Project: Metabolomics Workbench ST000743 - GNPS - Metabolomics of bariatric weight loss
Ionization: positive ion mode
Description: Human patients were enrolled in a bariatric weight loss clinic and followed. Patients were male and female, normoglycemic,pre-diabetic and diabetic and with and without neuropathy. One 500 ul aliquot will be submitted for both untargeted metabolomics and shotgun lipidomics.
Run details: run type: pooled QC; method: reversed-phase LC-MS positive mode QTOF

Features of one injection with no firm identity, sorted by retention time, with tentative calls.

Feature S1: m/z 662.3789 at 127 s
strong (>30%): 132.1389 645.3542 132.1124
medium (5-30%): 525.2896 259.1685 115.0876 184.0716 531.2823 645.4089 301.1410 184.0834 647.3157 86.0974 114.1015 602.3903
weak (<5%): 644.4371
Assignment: By mass alone: 132.1389 C7H18NO+, 132.1124 C5H14N3O+, 114.1015 C5H12N3+. No formula scored well. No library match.

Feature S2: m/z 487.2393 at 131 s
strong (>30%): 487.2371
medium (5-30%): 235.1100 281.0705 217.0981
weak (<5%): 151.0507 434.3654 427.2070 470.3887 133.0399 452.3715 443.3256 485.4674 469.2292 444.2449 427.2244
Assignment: Formula candidates: C28H36N2NaO2S+, score 0.14. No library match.

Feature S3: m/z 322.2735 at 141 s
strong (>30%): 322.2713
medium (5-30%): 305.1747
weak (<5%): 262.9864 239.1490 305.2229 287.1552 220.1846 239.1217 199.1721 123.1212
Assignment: Ion formula probably C20H36NO2+.

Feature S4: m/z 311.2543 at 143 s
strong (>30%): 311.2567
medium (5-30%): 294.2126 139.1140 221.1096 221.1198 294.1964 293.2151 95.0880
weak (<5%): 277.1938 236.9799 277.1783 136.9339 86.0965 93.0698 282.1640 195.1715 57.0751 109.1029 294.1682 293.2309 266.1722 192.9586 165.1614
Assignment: By mass alone: 93.0698 C7H9+, 86.0965 C5H12N+. Possible markers: 86.0965 (leucine or isoleucine immonium). No formula scored well. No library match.

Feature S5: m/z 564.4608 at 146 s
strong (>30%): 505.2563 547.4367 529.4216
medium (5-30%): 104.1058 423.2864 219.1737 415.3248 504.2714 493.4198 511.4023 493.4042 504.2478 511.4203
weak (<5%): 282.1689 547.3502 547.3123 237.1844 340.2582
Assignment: Mass differences fit H2O + NH3 to 529.4216. By mass alone: 104.1058 C5H14NO+. Possible markers: 104.1058 (choline). No formula scored well. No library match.

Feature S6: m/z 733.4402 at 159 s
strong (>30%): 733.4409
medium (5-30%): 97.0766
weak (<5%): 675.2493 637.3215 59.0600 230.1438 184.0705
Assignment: By mass alone: 97.0766 C5H9N2+, 59.0600 C2H7N2+. No formula scored well. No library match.

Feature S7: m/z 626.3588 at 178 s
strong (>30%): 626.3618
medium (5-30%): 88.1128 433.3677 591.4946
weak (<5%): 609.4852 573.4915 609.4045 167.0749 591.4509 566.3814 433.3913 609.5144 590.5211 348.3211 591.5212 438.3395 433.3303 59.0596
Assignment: By mass alone: 88.1128 C5H14N+, 59.0596 C2H7N2+. No formula scored well. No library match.

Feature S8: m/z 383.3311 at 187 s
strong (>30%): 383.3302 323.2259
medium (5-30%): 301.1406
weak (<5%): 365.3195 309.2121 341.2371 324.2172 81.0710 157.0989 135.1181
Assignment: Ion formula probably C27H43O+. The call may need more than this one scan.

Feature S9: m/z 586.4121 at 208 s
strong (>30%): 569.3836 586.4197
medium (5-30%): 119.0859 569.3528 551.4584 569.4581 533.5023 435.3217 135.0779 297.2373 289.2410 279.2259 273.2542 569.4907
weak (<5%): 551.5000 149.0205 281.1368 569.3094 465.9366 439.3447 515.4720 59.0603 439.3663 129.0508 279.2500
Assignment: Mass differences fit NH3 to 569.3836. By mass alone: 119.0859 C9H11+. Formula candidates: C32H58N3NaO3P+, score 0.09. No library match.

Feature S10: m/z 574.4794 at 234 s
strong (>30%): 557.4568 [C36H61O4+ loss of NH3] 574.4787 [C36H64NO4+ (precursor)] 279.1598 [C16H23O4+]
medium (5-30%): 149.0220 205.0852 [C12H13O3+] 539.4470 [C36H59O3+ loss of H2O + NH3] 279.2318 [C18H31O2+] 277.2188 487.3773 [C31H51O4+ loss of C5H13N] 521.4380
weak (<5%): 373.3115
Assignment: Ion formula probably C36H64NO4+.

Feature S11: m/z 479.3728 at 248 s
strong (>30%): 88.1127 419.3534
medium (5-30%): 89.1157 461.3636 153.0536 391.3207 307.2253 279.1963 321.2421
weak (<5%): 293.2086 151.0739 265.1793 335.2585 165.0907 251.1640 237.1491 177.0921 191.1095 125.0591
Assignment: Ion formula probably C29H51O5+. Possibly formed in the source.

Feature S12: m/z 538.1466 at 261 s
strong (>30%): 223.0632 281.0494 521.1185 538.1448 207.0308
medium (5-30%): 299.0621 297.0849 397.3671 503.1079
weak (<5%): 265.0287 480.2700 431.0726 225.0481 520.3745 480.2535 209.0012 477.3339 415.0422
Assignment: Mass differences fit NH3 to 521.1185, H2O + NH3 to 503.1079. No formula scored well. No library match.

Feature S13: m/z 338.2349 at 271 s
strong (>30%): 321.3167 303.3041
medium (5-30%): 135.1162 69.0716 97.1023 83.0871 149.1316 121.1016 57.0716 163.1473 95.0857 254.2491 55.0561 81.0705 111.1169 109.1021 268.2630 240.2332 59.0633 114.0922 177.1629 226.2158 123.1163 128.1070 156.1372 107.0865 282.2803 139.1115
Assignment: By mass alone: 163.1473 C12H19+, 149.1316 C11H17+, 135.1162 C10H15+, 128.1070 C7H14NO+, 123.1163 C9H15+, 121.1016 C9H13+, 111.1169 C8H15+, 95.0857 C7H11+, 81.0705 C6H9+. No formula scored well. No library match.

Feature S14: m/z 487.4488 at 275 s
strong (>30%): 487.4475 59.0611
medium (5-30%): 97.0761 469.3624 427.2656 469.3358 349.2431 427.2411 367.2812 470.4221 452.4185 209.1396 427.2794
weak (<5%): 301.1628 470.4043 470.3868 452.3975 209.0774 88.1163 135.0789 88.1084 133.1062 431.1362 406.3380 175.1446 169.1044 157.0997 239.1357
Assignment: Mass differences fit NH3 to 470.4221. By mass alone: 97.0761 C5H9N2+, 59.0611 C2H7N2+. No formula scored well. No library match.

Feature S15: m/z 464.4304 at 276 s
strong (>30%): 447.4050 [C26H55O5+ loss of NH3] 464.4336 [C26H58NO5+ (precursor)]
medium (5-30%): 429.2515 74.0984 195.1235 [C8H19O5+]
weak (<5%): 89.0608 341.3336 133.0856 447.2129 343.0321 177.1109
Assignment: C26H58NO5+; most likely C26H54O5 as [M+NH4]+. No structure assigned. Likely class: Organooxygen compounds. This scan alone may not settle the call.
Structure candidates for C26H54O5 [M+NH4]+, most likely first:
2-[2-[2-(2-octadecoxyethoxy)ethoxy]ethoxy]ethanol, CCCCCCCCCCCCCCCCCCOCCOCCOCCOCCO (0.37)
something else (0.63)

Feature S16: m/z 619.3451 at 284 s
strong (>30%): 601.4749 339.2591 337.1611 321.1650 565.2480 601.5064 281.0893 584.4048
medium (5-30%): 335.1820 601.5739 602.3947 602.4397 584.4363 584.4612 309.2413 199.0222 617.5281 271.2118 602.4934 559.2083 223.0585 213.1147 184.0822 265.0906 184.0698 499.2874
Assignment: Ion formula probably C32H52NaO10+.

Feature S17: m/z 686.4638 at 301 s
strong (>30%): 391.2841 [C24H39O4+] 279.1587 [C16H23O4+] 149.0226 [C8H5O3+]
medium (5-30%): 205.0858 [C12H13O3+] 645.3047 167.0344 [C8H7O4+]
weak (<5%): 261.1517 408.3091
Assignment: Ion formula probably C40H64NO8+. Another ion of the same compound would help confirm this.

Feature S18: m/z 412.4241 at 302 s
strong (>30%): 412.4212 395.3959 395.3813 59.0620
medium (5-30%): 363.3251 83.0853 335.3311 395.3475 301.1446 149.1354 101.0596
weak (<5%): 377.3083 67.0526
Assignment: Mass differences fit NH3 to 395.3959. By mass alone: 83.0853 C6H11+. No formula scored well. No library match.

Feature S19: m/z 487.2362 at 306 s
strong (>30%): 417.1588 [C19H31O6P2+ loss of C5H10] 487.2392 [C24H41O6P2+ (precursor)]
medium (5-30%): 361.0975 [C15H23O6P2+ loss of C9H18] 147.0212 [C5H8O3P+] 305.0343 [C11H15O6P2+ loss of C13H26]
weak (<5%): 229.0107
Assignment: C24H41O6P2+; most likely C24H40O6P2 as [M+H]+. No structure assigned.
Structure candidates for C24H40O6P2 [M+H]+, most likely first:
CC(C)(C)COP1OCC2(CO1)COP(Oc1ccc(C(C)(C)C)cc1C(C)(C)C)OC2 (in silico) (0.20)
something else (0.80)
